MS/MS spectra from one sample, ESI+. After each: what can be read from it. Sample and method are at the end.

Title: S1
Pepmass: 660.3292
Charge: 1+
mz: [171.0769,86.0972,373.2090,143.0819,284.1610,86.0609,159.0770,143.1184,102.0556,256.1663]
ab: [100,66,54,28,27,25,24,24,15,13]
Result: Fragments with one fitting formula: 171.0769 C7H11N2O3+, 159.0770 C6H11N2O3+, 143.1184 C7H15N2O+, 143.0819 C6H11N2O2+, 102.0556 C4H8NO2+, 86.0972 C5H12N+, 86.0609 C4H8NO+. Retention time: 1.5 min.

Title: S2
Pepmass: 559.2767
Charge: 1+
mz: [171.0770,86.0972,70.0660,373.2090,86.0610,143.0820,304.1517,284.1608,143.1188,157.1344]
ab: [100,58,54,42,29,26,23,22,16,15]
label: ["C7H11N2O3+","C5H12N+","C4H8N+",null,"C4H8NO+","C6H11N2O2+","C12H22N3O6+","C13H22N3O4+","C7H15N2O+","C8H17N2O+"]
Result: C23H39N6O10+; most likely C23H38N6O10 as [M+H]+. No structure assigned. Estimated probability 0.88. Retention time: 1.6 min.

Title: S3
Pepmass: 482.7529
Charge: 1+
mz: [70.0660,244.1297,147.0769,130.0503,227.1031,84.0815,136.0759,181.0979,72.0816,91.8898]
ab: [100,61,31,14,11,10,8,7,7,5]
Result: Fragments with one fitting formula: 147.0769 C5H11N2O3+, 130.0503 C5H8NO3+, 84.0815 C5H10N+, 72.0816 C4H10N+, 70.0660 C4H8N+. Retention time: 2.2 min.

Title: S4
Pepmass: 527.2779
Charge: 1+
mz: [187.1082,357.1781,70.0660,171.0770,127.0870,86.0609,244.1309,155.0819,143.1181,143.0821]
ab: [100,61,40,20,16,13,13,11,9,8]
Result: Fragments with one fitting formula: 171.0770 C7H11N2O3+, 143.0821 C6H11N2O2+, 127.0870 C6H11N2O+, 86.0609 C4H8NO+, 70.0660 C4H8N+. Retention time: 2.3 min.

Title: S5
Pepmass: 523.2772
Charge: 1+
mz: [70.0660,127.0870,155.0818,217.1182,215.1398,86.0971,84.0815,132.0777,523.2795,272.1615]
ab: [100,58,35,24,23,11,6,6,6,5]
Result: Formula candidates: C25H39N4O8+ 0.12. Fragments with one fitting formula: 127.0870 C6H11N2O+, 86.0971 C5H12N+, 84.0815 C5H10N+, 70.0660 C4H8N+. Retention time: 2.7 min.

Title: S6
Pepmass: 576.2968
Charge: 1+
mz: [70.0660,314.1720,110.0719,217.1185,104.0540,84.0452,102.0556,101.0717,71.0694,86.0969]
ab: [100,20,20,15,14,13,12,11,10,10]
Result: Formula candidates: C26H46N3O9S+ 0.18. Fragments with one fitting formula: 110.0719 C5H8N3+, 102.0556 C4H8NO2+, 101.0717 C4H9N2O+, 86.0969 C5H12N+, 84.0452 C4H6NO+, 70.0660 C4H8N+. Retention time: 3.1 min.

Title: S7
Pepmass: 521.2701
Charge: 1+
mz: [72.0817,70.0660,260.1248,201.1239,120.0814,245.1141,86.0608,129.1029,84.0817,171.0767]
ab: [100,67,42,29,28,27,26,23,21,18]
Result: Fragments with one fitting formula: 171.0767 C7H11N2O3+, 129.1029 C6H13N2O+, 120.0814 C8H10N+, 86.0608 C4H8NO+, 84.0817 C5H10N+, 72.0817 C4H10N+, 70.0660 C4H8N+. Retention time: 3.2 min.

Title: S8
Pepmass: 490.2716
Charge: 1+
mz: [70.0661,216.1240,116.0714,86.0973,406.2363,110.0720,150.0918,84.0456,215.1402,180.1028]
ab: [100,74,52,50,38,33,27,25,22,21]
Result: Formula candidates: C29H36N3O4+ 0.24. Fragments with one fitting formula: 116.0714 C5H10NO2+, 86.0973 C5H12N+, 70.0661 C4H8N+. Retention time: 3.2 min.

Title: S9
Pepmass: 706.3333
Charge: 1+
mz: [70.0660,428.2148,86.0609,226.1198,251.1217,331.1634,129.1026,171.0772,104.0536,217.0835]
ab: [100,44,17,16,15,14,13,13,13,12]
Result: Fragments with one fitting formula: 171.0772 C7H11N2O3+, 86.0609 C4H8NO+, 70.0660 C4H8N+. Retention time: 3.7 min.

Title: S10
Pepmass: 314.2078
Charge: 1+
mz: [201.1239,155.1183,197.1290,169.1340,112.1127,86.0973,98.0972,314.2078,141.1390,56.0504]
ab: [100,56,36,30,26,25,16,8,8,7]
label: ["C9H17N2O3+","C8H15N2O+","C10H17N2O2+","C9H17N2O+","C7H14N+","C5H12N+","C6H12N+","C15H28N3O4+ (precursor)","C8H17N2+","C3H6N+"]
Result: C15H28N3O4+; most likely C15H27N3O4 as [M+H]+. No structure assigned. Estimated probability 0.78. Retention time: 3.8 min.

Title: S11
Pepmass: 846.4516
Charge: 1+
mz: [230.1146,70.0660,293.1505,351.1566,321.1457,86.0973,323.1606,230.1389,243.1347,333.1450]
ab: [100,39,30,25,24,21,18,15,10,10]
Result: Fragments with one fitting formula: 86.0973 C5H12N+, 70.0660 C4H8N+. Retention time: 4.6 min.

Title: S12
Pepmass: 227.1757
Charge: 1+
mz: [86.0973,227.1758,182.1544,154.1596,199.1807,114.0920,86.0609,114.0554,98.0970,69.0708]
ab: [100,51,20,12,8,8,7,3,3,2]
label: ["C5H12N+","C12H23N2O2+ (precursor)","C11H20NO+","C10H20N+","C11H23N2O+","C6H12NO+","C4H8NO+",null,null,null]
Result: [M+H]+ of C12H22N2O2; a weak lead is Cyclo(L-leucyl-leucyl), CC(C)CC1NC(=O)C(CC(C)C)NC1=O or something close to it. Estimated probability 0.50. Retention time: 5.7 min.
Structure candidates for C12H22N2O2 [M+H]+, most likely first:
Cyclo(L-leucyl-leucyl), CC(C)CC1NC(=O)C(CC(C)C)NC1=O: 0.50
Cyclo-(Leu-Ile), CCC(C)C1N=C(O)C(CC(C)C)N=C1O: 0.04
none of these: 0.46

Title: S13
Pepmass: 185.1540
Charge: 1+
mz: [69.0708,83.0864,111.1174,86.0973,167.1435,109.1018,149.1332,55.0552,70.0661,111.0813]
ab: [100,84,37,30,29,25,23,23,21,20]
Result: Losses from the precursor: H2O to 167.1435, 2 H2O to 149.1332. Fragments with one fitting formula: 111.1174 C8H15+, 111.0813 C7H11O+, 109.1018 C8H13+, 83.0864 C6H11+, 69.0708 C5H9+, 55.0552 C4H7+. Retention time: 10.3 min.

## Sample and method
Source: Bifidobacterium longum
Instrument: Q Exactive
Preparation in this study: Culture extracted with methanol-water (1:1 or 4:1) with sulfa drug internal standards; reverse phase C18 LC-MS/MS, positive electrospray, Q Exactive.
Time: 0 h
Treatment: no chemical mixture (control)
Method: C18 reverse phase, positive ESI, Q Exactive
Extract: methanol-water 1:1
Strain: ATCC 15697
Study: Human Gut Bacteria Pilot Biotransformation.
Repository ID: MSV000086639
